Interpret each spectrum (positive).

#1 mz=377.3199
mz:95.0875 ab:5; mz:107.0885 ab:4; mz:131.0832 ab:5; mz:135.1146 ab:5; mz:142.0769 ab:5; mz:149.1328 ab:6 [C11H17+]; mz:155.0858 ab:10 [C12H11+]; mz:157.1017 ab:100 [C12H13+]; mz:158.1051 ab:12; mz:159.1168 ab:46 [C12H15+]; mz:160.1216 ab:6; mz:171.1188 ab:7; mz:172.1199 ab:5; mz:183.1149 ab:8; mz:185.1322 ab:5 [C14H17+]; mz:197.1317 ab:9 [C15H17+]; mz:209.1297 ab:5; mz:223.1451 ab:6; mz:249.1664 ab:4; mz:251.1811 ab:5; mz:253.1942 ab:5 [C19H25+]; mz:375.2962 ab:4; mz:377.3198 ab:42 [precursor]
Call: Ion formula probably C28H41+. Confidence 0.75. Retention 483 s.

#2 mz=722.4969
mz:95.0838 ab:6; mz:109.1007 ab:11 [C8H13+]; mz:123.1153 ab:13; mz:137.1331 ab:7 [C10H17+]; mz:147.1168 ab:10 [C11H15+]; mz:180.1408 ab:10; mz:235.2060 ab:9 [C16H27O+]; mz:237.1106 ab:14; mz:238.1171 ab:7; mz:239.2374 ab:13 [C16H31O+]; mz:240.2399 ab:10; mz:257.2226 ab:9; mz:274.2526 ab:10 [C19H32N+]; mz:275.2334 ab:7; mz:282.2778 ab:5 [C18H36NO+]; mz:294.2436 ab:6 [C18H32NO2+]; mz:297.1309 ab:5; mz:313.2732 ab:24 [C19H37O3+]; mz:352.1487 ab:7; mz:467.3708 ab:26 [C28H51O5+]; mz:468.3716 ab:7; mz:479.3707 ab:6 [C29H51O5+]; mz:480.3801 ab:5 [C25H55NO5P+]; mz:547.4708 ab:100 [C35H63O4+]; mz:548.4761 ab:37; mz:549.4880 ab:6 [C35H65O4+]; mz:563.4599 ab:7 [C35H64O3P+]; mz:719.4586 ab:10
Call: A weak lead: PS 31:0, C37H72NO10P, [M+H]+. A better scan would help confirm this. Confidence 0.69. Retention 483 s.

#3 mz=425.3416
mz:95.0853 ab:20 [C7H11+]; mz:107.0861 ab:17 [C8H11+]; mz:109.0997 ab:16; mz:119.0868 ab:13; mz:121.1019 ab:14 [C9H13+]; mz:123.1168 ab:8 [C9H15+]; mz:133.0994 ab:9; mz:137.1331 ab:9 [C10H17+]; mz:145.1021 ab:12; mz:147.1130 ab:11; mz:159.1218 ab:10; mz:163.1485 ab:9 [C12H19+]; mz:173.0955 ab:100 [C12H13O+]; mz:174.0979 ab:15; mz:175.1100 ab:25; mz:189.0897 ab:10; mz:189.1256 ab:9; mz:189.1632 ab:15 [C14H21+]; mz:191.1056 ab:100 [C12H15O2+]; mz:191.1800 ab:19 [C14H23+]; mz:192.1097 ab:14; mz:205.1926 ab:12; mz:213.1277 ab:14 [C15H17O+]; mz:215.1384 ab:12; mz:233.1510 ab:9; mz:255.2068 ab:11; mz:407.3307 ab:21 [C29H43O+ (loss of H2O)]; mz:425.3406 ab:25 [precursor]
Call: Likely formula C29H44O2 ([M+H]+, ion C29H45O2+). Confidence 0.85. Retention 484 s.

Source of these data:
Source: Atta texana
Mass spectrometer: maXis
Extract: dichloromethane-methanol (2:1)
Setting: trash location TT
Material: ant trash material
Method: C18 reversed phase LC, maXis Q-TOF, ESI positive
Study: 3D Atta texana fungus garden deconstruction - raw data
